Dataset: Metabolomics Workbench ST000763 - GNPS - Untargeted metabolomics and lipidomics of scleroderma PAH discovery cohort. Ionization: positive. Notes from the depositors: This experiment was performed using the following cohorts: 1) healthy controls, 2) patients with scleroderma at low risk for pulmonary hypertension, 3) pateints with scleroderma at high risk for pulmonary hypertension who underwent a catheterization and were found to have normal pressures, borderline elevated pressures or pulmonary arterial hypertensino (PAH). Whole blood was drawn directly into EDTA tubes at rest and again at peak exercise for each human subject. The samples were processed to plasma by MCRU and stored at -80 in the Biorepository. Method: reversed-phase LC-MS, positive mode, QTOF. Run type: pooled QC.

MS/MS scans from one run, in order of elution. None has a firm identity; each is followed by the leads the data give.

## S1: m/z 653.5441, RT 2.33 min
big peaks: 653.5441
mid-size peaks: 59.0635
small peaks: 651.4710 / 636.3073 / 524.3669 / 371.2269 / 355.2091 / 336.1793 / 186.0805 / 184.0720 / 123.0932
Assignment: Tentative composition C38H73N2O6+. This ion alone may not settle the call.

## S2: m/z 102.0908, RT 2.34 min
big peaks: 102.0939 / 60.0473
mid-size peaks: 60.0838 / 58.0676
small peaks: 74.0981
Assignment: Tentative composition C5H12NO+.

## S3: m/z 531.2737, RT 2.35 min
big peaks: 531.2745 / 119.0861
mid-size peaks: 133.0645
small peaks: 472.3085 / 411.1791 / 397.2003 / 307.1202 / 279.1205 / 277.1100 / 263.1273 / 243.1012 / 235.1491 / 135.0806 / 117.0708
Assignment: Tentative formulas, best first: C25H43N2O8S+ 0.11. Fragments with one fitting formula: 119.0861 C9H11+.

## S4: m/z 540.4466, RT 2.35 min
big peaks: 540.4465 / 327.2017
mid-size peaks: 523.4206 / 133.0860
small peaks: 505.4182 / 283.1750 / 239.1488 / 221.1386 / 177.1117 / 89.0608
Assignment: Ion C28H62NO8+, likely [M+NH4]+ of C28H58O8; structure open. Estimated probability 0.87.
Candidates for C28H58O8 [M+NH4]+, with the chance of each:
  CCCCCCCCCCCCCCOCCOCCOCCOCCOCCOCCOCCO (26%)
  CCCCCCCCCCCCC(C)OCCOCCOCCOCCOCCOCCOCCO (in silico) (6%)
  none of these (68%)
Assigned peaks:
  283.1750 = C12H27O7+
  327.2017 = C14H31O8+
  523.4206 = C28H59O8+ (NH3 lost)
  540.4465 = C28H62NO8+ (precursor)

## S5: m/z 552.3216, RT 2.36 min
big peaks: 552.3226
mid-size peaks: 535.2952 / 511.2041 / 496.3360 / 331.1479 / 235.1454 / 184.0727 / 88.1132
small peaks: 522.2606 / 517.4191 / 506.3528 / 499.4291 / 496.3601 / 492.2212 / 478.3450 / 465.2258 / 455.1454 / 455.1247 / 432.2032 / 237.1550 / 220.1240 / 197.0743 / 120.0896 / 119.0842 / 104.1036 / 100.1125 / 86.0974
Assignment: Precursor loses NH3 to 535.2952. Fragments with one fitting formula: 100.1125 C6H14N+, 88.1132 C5H14N+.

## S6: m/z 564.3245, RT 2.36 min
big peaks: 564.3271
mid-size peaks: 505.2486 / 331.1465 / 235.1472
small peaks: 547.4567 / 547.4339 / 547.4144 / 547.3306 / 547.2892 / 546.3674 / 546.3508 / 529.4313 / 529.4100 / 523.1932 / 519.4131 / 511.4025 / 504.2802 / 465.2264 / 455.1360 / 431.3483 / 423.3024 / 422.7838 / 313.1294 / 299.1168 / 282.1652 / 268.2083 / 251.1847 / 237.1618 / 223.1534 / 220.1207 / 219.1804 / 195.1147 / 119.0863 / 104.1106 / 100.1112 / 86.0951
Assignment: Precursor loses C3H9N to 505.2486. Fragments with one fitting formula: 100.1112 C6H14N+.

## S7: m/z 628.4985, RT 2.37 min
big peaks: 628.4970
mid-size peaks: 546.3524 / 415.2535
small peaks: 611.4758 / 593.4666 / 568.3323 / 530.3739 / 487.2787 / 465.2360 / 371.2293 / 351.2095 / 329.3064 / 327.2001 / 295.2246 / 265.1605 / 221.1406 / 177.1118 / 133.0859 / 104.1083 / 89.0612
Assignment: Ion C32H70NO10+, likely [M+NH4]+ of C32H66O10; structure open. Likely class: Organooxygen compounds. Estimated probability 0.84.
Candidates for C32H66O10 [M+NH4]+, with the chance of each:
  CCCCCCCCCCCCCCOCCOCCOCCOCCOCCOCCOCCOCCOCCO (44%)
  CCCCCCCCCCCCC(C)OCCOCCOCCOCCOCCOCCOCCOCCOCCO (in silico) (3%)
  none of these (53%)
Assigned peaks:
  133.0859 = C6H13O3+
  177.1118 = C8H17O4+
  265.1605 = C19H21O+
  295.2246 = C18H31O3+
  327.2001 = C14H31O8+
  371.2293 = C16H35O9+
  415.2535 = C18H39O10+
  611.4758 = C32H67O10+ (NH3 lost)
  628.4970 = C32H70NO10+ (precursor)

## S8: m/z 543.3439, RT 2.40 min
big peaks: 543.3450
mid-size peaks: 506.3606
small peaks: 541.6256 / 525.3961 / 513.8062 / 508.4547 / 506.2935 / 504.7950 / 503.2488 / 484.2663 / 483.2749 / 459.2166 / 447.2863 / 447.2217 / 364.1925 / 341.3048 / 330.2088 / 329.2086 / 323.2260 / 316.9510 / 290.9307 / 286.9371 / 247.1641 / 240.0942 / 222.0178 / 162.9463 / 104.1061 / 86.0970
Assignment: Fragments with one fitting formula: 104.1061 C5H14NO+, 86.0970 C5H12N+.

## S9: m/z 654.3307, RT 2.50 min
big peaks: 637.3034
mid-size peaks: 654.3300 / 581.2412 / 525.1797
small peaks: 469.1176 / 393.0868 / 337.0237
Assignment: Tentatively CC(C)(C)c1ccc(OP2(=O)OCC3(CO2)COP(=O)(Oc2ccc(C(C)(C)C)cc2C(C)(C)C)OC3)c(C(C)(C)C)c1 (C33H50O8P2, [M+NH4]+). Estimated probability 0.63.
Candidates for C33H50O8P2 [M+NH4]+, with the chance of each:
  CC(C)(C)c1ccc(OP2(=O)OCC3(CO2)COP(=O)(Oc2ccc(C(C)(C)C)cc2C(C)(C)C)OC3)c(C(C)(C)C)c1 (63%)
  none of these (37%)
Assigned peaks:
  393.0868 = C15H23O8P2+
  525.1797 = C25H35O8P2+ (C8H19N lost)
  581.2412 = C29H43O8P2+ (C4H11N lost)
  637.3034 = C33H51O8P2+ (NH3 lost)
  654.3300 = C33H54NO8P2+ (precursor)

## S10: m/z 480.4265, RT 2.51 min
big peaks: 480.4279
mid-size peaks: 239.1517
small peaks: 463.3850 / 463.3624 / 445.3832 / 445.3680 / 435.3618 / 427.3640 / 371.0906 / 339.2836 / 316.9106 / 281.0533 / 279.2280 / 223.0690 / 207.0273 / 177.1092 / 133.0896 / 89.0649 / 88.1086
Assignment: Tentative composition C26H58NO6+.

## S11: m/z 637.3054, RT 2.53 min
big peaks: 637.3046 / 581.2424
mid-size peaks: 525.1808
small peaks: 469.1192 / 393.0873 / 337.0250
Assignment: Tentative composition C33H51O8P2+. This ion alone may not settle the call. Estimated probability 0.75.
Assigned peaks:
  393.0873 = C15H23O8P2+
  469.1192 = C21H27O8P2+ (C12H24 lost)
  525.1808 = C25H35O8P2+ (C8H16 lost)
  581.2424 = C29H43O8P2+ (C4H8 lost)
  637.3046 = C33H51O8P2+ (precursor)

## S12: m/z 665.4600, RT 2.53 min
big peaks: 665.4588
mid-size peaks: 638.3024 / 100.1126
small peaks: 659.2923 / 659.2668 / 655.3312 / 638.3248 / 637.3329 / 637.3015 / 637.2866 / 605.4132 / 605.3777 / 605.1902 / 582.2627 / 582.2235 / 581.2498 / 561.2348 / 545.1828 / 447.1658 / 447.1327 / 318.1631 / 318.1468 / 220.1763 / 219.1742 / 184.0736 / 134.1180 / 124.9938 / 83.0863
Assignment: Fragments with one fitting formula: 134.1180 C6H16NO2+, 100.1126 C6H14N+, 83.0863 C6H11+.

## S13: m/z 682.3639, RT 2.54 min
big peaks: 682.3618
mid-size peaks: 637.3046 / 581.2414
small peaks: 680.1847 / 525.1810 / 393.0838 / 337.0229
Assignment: Tentative formulas, best first: C31H56NO15+ 0.40; C35H56NO10S+ 0.09. Precursor loses C2H7N to 637.3046.

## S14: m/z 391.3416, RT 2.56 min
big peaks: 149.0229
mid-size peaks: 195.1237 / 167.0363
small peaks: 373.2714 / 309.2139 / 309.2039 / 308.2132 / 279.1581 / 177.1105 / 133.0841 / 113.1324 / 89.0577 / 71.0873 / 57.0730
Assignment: Composition C22H47O5+; not identified further. This scan alone may not settle the call.

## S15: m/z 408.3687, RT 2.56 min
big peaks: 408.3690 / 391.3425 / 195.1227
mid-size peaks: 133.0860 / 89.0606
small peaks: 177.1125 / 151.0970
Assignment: Tentatively 2-[2-[2-(2-tetradecoxyethoxy)ethoxy]ethoxy]ethanol, CCCCCCCCCCCCCCOCCOCCOCCOCCO or a related isomer (C22H46O5, [M+NH4]+). Likely class: Organooxygen compounds. Estimated probability 0.51.
Candidates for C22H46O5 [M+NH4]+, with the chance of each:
  2-[2-[2-(2-tetradecoxyethoxy)ethoxy]ethoxy]ethanol, CCCCCCCCCCCCCCOCCOCCOCCOCCO (51%)
  none of these (49%)
Assigned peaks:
  151.0970 = C6H15O4+
  195.1227 = C8H19O5+
  391.3425 = C22H47O5+ (NH3 lost)
  408.3690 = C22H50NO5+ (precursor)

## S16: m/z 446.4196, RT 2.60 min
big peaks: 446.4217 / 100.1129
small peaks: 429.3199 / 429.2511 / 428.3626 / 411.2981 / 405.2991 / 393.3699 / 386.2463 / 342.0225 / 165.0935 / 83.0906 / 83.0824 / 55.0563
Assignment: Tentative formulas, best first: C26H56NO4+ 0.23. Fragments with one fitting formula: 100.1129 C6H14N+.
